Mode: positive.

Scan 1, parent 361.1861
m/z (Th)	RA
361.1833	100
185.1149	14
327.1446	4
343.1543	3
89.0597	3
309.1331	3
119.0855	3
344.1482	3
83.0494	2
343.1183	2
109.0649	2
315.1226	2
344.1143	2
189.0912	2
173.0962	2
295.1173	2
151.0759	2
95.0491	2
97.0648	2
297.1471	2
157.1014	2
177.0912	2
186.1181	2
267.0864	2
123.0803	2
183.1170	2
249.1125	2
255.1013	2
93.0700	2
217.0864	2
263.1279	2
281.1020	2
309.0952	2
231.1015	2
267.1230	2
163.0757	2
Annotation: Low-mass fragments fit 157.1014 C12H13+, 119.0855 C9H11+, 93.0700 C7H9+, 89.0597 C4H9O2+. No formula scored well. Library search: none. Retention time: 4.8 min.

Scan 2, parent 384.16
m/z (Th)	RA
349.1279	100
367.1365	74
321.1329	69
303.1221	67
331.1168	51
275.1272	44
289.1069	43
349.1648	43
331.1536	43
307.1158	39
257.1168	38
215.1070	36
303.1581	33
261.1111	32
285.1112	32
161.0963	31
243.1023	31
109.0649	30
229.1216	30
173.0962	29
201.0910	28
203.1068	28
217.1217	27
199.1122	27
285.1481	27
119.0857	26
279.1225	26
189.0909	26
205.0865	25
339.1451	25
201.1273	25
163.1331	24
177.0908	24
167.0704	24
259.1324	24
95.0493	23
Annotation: Reads as calcium adduct ion (CaC13H32N2O6S+). A better scan would help confirm this. Retention time: 4.9 min.

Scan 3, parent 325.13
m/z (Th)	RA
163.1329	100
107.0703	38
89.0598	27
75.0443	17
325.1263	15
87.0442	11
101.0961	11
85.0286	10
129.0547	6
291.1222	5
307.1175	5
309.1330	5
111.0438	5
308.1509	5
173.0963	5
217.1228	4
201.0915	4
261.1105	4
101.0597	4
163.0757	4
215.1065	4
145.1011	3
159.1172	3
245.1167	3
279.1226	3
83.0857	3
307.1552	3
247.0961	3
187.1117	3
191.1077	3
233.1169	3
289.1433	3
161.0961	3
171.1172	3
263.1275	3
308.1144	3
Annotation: Low-mass fragments fit 163.1329 C8H19O3+, 107.0703 C4H11O3+, 89.0598 C4H9O2+, 87.0442 C4H7O2+, 85.0286 C4H5O2+, 75.0443 C3H7O2+. No formula scored well. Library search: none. Retention time: 4.8 min.

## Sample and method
Source given for the study: environmental samples
Instrument: Q Exactive
Preparation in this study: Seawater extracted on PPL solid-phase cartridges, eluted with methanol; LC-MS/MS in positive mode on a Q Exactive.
Extract: PPL solid-phase extraction
Method: positive mode
Material: seawater dissolved organic matter
Project: Marine DOM Hawaii K-Bay Survey
